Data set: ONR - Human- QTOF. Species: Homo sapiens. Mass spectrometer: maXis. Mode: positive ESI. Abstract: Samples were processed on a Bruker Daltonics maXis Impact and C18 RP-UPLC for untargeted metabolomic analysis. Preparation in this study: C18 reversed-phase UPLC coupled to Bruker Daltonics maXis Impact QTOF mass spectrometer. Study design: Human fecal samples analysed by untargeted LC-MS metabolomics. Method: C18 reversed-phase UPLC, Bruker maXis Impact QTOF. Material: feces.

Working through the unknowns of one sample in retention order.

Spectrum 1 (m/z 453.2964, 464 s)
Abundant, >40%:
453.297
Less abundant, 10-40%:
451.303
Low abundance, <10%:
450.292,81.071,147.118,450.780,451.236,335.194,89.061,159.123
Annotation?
Small ions: 89.061 C4H9O2+, 81.071 C6H9+. Formula: undetermined. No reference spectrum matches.

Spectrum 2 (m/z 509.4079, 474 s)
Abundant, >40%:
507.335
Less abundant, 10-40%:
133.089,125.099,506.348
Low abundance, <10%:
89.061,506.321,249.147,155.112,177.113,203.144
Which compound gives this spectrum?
Small ions: 89.061 C4H9O2+. Formula: undetermined. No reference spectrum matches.

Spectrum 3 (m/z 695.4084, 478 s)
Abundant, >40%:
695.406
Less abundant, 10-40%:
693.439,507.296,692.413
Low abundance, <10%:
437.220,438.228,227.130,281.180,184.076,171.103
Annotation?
Formula: undetermined. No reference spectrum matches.

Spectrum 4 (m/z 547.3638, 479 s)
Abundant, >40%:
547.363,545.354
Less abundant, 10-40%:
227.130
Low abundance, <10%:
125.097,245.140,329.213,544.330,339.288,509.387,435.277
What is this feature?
Best ion formula, uncertain: C30H52NaO7+. This scan alone may not settle the call.

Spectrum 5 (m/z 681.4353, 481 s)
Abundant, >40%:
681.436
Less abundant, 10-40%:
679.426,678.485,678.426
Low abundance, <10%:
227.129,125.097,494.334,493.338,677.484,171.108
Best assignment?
Best ion formula, uncertain: C39H62NaO8+. This scan alone may not settle the call.

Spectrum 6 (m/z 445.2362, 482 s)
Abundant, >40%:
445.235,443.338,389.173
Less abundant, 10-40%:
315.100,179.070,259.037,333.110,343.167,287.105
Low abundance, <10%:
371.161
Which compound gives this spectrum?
Best ion formula, uncertain: C20H39NaO7P+. Confidence 0.90.
Assigned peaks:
445.235 C20H39NaO7P+ precursor
389.173 C16H31NaO7P+ (loss of C4H8)
371.161 C16H29NaO6P+ (loss of C4H10O)
333.110 C12H23NaO7P+ (loss of C8H16)
315.100 C12H21NaO6P+ (loss of C8H18O)
287.105 C11H21NaO5P+ (loss of C9H18O2)
259.037 C8H13NaO6P+ (loss of C12H26O)

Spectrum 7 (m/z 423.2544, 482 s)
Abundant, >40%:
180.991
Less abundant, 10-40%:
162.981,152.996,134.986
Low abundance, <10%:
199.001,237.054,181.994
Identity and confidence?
Tentatively dibutyl 2-dibutoxyphosphorylbutanedioate, CCCCOC(=O)CC(C(=O)OCCCC)P(=O)(OCCCC)OCCCC (C20H39O7P, [M+H]+). This scan alone may not settle the call. Confidence 0.57.
Possible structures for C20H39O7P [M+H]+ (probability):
dibutyl 2-dibutoxyphosphorylbutanedioate, CCCCOC(=O)CC(C(=O)OCCCC)P(=O)(OCCCC)OCCCC, p=57%
none of these, p=43%
Assigned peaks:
199.001 C4H8O7P+
180.991 C4H6O6P+
162.981 C4H4O5P+
152.996 C3H6O5P+
134.986 C3H4O4P+

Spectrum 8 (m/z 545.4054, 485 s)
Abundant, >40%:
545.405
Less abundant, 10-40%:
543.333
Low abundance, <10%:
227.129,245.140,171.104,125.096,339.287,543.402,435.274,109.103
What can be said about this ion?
Small ions: 109.103 C8H13+. Formula: undetermined. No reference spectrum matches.

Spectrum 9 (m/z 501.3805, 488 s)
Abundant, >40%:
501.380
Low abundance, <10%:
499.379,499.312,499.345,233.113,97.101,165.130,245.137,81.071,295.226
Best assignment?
Small ions: 97.101 C7H13+, 81.071 C6H9+. Formula: undetermined. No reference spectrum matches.

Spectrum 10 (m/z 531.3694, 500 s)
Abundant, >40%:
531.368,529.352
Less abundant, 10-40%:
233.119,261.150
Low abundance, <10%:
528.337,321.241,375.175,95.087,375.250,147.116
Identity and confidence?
Best ion formula, uncertain: C30H52NaO6+. This scan alone may not settle the call. Confidence 0.78.
Assigned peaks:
531.368 C30H52NaO6+ precursor
375.250 C21H36NaO4+ (loss of C9H16O2)
375.175 C19H28NaO6+ (loss of C11H24)
233.119 C14H17O3+
95.087 C7H11+

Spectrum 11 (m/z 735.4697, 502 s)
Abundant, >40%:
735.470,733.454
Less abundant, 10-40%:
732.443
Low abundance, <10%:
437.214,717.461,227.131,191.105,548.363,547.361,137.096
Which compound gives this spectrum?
Losses from the precursor: H2O to 717.461. Formula candidates: C40H68N2O8P+ 0.09. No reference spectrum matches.

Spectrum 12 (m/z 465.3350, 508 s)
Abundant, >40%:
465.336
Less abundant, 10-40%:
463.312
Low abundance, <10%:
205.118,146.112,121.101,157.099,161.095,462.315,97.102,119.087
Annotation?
Best ion formula, uncertain: C29H46NaO3+. This ion alone may not settle the call.

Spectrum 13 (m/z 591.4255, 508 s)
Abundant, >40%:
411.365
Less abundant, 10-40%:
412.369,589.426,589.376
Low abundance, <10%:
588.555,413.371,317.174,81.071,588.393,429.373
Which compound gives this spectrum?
Best ion formula, uncertain: C35H59O7+. Confidence 0.67.
Possible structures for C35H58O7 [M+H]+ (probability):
CCC(CCC(C)C1CCC2C3C(=O)C=C4CC(OC5OC(CO)C(O)C(O)C5O)CCC4(C)C3CCC12C)C(C)C, p=47%
none of these, p=53%
Assigned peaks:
411.365 C29H47O+ (loss of C6H12O6)
317.174 C19H25O4+

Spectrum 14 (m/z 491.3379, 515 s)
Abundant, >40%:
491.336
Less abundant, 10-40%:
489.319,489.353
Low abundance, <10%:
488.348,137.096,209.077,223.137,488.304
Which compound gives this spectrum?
Best ion formula, uncertain: C27H48NaO6+. This scan alone may not settle the call.

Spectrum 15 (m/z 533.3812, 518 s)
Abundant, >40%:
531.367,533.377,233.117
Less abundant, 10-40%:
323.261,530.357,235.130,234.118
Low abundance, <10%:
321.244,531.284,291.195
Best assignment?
Best ion formula, uncertain: C30H54NaO6+.
